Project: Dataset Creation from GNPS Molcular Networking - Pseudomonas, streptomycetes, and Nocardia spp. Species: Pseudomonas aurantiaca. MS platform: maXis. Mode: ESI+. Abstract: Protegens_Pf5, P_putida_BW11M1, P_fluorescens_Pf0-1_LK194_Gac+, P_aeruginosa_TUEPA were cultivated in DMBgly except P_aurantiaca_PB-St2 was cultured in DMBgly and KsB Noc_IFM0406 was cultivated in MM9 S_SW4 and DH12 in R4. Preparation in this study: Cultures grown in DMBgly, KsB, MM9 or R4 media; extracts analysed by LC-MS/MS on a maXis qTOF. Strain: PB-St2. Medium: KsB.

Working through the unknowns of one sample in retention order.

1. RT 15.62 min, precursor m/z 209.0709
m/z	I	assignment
56.964	1
70.065	14
72.045	2
77.039	1
84.960	20
86.097	7
98.060	5
98.976	1
114.091	3
131.002	2
138.128	3
154.067	2
155.154	1
169.075	2
177.048	2
179.060	2
180.068	4
181.076	100	C12H9N2+ (CO lost)
182.079	13
183.090	3
183.151	1
190.032	2
193.076	8
209.071	48	precursor
Identity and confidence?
Composition C13H9N2O+; not identified further. This scan alone may not settle the call.

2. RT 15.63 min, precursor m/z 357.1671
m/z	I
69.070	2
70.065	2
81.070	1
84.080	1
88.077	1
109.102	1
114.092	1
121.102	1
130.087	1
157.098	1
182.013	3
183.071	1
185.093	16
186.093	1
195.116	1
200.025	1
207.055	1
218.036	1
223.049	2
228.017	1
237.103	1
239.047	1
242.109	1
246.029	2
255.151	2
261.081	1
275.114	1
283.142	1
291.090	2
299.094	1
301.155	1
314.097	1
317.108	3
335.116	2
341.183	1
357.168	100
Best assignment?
By mass alone: 157.098 C7H13N2O2+, 130.087 C6H12NO2+, 109.102 C8H13+, 84.080 C5H10N+, 81.070 C6H9+, 70.065 C4H8N+, 69.070 C5H9+. No formula scored well. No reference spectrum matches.

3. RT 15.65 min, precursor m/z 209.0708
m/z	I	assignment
56.964	3
69.069	1
70.065	25
70.995	1
72.046	2
74.931	3
84.960	30
86.097	11
91.054	2
98.060	10
100.992	2
114.091	4
120.044	1
125.985	2
129.071	1
131.001	2
138.128	3
141.069	2
149.013	2
154.071	4
155.155	1
169.077	2
179.060	10	C12H7N2+ (CH2O lost)
180.068	5
181.076	100	C12H9N2+ (CO lost)
182.079	19
183.092	6
183.116	1
183.149	3
190.034	2
192.068	1
193.077	13
194.080	1
207.056	2
207.149	1
209.071	62	precursor
Annotation?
Composition C13H9N2O+; not identified further. This scan alone may not settle the call.

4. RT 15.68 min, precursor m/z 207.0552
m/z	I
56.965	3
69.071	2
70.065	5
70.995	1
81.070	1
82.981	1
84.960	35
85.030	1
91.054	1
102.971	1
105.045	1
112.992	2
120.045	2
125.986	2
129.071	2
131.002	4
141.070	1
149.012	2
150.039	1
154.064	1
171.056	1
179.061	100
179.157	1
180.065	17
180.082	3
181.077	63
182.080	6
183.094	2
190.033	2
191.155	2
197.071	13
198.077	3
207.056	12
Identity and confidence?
Composition C13H7N2O+; not identified further. This scan alone may not settle the call. Much of the strong signal is not assigned to this ion.

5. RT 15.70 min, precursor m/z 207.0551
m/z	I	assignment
56.965	1
70.065	2
84.960	12
131.003	1
152.051	1
179.061	100	C12H7N2+ (CO lost)
180.064	18
181.077	15
182.081	1
190.033	1
197.072	7
198.074	1
207.056	11	precursor
Best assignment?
Composition C13H7N2O+; not identified further. This scan alone may not settle the call.

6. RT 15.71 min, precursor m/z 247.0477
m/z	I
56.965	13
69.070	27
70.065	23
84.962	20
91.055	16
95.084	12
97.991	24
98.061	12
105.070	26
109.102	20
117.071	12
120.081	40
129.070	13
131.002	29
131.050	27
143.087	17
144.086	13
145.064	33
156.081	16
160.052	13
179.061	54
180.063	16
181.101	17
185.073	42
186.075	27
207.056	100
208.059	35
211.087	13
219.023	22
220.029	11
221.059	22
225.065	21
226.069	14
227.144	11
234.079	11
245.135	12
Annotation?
Tentatively phenazine-1-carboxylic acid, O=C(O)c1cccc2nc3ccccc3nc12 (C13H8N2O2, [M+Na]+). Much of the strong signal is not assigned to this ion.

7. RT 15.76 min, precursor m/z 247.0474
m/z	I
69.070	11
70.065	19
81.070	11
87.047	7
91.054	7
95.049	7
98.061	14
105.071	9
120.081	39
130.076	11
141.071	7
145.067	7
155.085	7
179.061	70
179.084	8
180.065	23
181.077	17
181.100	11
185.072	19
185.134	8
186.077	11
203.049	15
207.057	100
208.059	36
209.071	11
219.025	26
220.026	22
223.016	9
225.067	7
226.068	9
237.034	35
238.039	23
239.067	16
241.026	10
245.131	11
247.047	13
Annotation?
[M+Na]+ of C13H8N2O2; a weak lead is phenazine-1-carboxylic acid, O=C(O)c1cccc2nc3ccccc3nc12 or something close to it. Much of the strong signal is not assigned to this ion.

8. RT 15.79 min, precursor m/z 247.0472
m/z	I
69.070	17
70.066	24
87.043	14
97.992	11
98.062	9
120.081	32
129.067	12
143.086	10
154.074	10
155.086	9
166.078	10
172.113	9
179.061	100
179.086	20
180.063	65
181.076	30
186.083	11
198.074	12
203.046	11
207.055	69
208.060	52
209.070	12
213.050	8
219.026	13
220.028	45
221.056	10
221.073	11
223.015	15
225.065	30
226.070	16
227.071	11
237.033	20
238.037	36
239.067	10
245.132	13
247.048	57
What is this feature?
[M+Na]+ of C13H8N2O2; a weak lead is phenazine-1-carboxylic acid, O=C(O)c1cccc2nc3ccccc3nc12 or something close to it. Much of the strong signal is not assigned to this ion.

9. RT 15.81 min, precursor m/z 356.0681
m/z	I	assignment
179.061	7	C12H7N2+ (C5H7NO4S lost)
180.064	1
181.076	6	C12H9N2+ (C5H5NO4S lost)
207.056	100	C13H7N2O+ (C4H7NO3S lost)
208.059	14
209.061	1
219.024	39	C10H7N2O2S+ (C7H7NO2 lost)
220.027	5
225.066	42	C13H9N2O2+ (C4H5NO2S lost)
226.069	7
237.034	34
238.037	4
241.027	1
244.040	2
250.074	2
253.045	33
254.048	2
255.045	39
256.048	5
262.051	1
263.014	8	C11H7N2O4S+ (C6H7N lost)
273.055	21
274.059	4
281.024	10
282.028	1
299.035	11
300.037	2
317.046	6
Annotation?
Best ion formula, uncertain: C17H14N3O4S+.

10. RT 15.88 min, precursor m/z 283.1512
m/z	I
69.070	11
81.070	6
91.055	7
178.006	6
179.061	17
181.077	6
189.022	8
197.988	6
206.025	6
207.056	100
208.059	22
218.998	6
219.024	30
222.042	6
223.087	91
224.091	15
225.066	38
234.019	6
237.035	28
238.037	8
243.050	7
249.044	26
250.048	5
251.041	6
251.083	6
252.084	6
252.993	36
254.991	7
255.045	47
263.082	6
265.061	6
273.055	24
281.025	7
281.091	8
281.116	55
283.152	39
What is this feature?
By mass alone: 81.070 C6H9+, 69.070 C5H9+. No formula scored well. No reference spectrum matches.

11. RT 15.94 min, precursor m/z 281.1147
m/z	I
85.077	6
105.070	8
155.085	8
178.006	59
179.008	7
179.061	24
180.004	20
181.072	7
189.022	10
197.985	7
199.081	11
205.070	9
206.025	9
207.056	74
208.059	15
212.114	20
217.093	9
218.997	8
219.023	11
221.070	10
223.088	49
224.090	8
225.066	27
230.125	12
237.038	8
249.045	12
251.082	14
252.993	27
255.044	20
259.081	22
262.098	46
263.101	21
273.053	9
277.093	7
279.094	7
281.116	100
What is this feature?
By mass alone: 155.085 C12H11+, 105.070 C8H9+, 85.077 C4H9N2+. No formula scored well. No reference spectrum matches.

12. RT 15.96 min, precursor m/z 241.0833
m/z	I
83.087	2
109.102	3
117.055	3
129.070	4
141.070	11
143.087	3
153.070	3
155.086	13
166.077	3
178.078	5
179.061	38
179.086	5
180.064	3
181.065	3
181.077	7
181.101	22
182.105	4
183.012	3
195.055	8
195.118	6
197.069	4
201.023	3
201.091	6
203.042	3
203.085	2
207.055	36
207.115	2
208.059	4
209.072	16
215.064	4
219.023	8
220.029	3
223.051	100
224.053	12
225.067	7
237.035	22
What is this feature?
Probably not a sample metabolite as such: calcium adduct ion, CaC7H18N2O3Na+.

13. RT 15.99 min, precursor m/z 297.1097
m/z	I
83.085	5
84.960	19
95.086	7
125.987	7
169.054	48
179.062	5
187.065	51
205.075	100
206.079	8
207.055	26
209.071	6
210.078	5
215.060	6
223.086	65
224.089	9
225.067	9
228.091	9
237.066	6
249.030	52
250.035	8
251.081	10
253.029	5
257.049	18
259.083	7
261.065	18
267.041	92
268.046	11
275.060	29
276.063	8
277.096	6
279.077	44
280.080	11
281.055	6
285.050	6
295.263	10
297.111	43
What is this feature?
Reads as metal adduct ion.

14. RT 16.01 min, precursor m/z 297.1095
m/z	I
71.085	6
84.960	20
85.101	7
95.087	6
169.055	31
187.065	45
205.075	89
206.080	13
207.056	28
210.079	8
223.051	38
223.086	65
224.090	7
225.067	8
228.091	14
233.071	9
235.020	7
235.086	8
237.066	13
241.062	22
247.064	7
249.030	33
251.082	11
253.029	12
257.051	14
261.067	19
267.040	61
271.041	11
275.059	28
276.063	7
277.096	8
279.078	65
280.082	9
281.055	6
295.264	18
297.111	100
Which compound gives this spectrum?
Reads as metal adduct ion.

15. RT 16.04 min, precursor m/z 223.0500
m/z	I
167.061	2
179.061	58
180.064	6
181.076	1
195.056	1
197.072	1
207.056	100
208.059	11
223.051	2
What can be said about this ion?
Ion C13H7N2O2+, likely [M+H]+ of C13H6N2O2; structure open.

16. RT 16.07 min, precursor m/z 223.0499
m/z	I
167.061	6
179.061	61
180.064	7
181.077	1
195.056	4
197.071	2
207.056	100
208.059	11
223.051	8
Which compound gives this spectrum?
Ion C13H7N2O2+, likely [M+H]+ of C13H6N2O2; structure open.
